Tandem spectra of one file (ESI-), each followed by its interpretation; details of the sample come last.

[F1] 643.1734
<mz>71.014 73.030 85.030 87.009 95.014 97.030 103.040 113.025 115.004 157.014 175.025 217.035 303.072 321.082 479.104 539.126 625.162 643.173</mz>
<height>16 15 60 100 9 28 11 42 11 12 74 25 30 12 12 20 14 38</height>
<ann>"C3H3O2-" "C3H5O2-" "C4H5O2-" "C3H3O3-" "C5H3O2-" "C5H5O2-" "C4H7O3-" "C5H5O3-" "C4H3O4-" "C6H5O5-" "C6H7O6-" "C8H9O7-" "C12H15O9-" "C12H17O10-" "C18H23O15-" "C20H27O17-" "C24H33O19- loss of H2O" "precursor"</ann>
Assignment: [M-H]- of C24H36O20; a weak lead is CC1OC(O)C(OC2OC(C(=O)O)C(OC3OC(C)C(O)C(O)C3OC3OC(C(=O)O)=CC(O)C3O)C(O)C2O)C(O)C1O or something close to it. Energy setting: 27.5.
Ranked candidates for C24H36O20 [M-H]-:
  CC1OC(O)C(OC2OC(C(=O)O)C(OC3OC(C)C(O)C(O)C3OC3OC(C(=O)O)=CC(O)C3O)C(O)C2O)C(O)C1O, p=0.34
  not listed, p=0.66

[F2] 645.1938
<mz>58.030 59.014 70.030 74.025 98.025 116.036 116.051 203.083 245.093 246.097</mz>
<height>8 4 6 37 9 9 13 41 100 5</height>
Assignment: Tentative formulas, best first: C30H33N2O14- 0.30. Fragments with one fitting formula: 116.051 C8H6N-, 116.036 C4H6NO3-, 98.025 C4H4NO2-, 74.025 C2H4NO2-, 70.030 C3H4NO-, 58.030 C2H4NO-. Energy setting: 27.5.

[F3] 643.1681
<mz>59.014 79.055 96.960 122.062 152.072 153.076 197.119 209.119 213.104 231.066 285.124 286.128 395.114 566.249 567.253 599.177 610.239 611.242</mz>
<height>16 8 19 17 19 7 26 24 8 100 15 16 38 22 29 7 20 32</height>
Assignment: Fragments with one fitting formula: 152.072 C8H10NO2-, 122.062 C7H8NO-, 79.055 C6H7-, 59.014 C2H3O2-. Energy setting: 27.5.

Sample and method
Organism listed for the study: Amorpha fruticosa
Mass spectrometer: Q Exactive
Study: Reference metabolome of Amorpha fruticosa, several tissues, redundant spectra removed
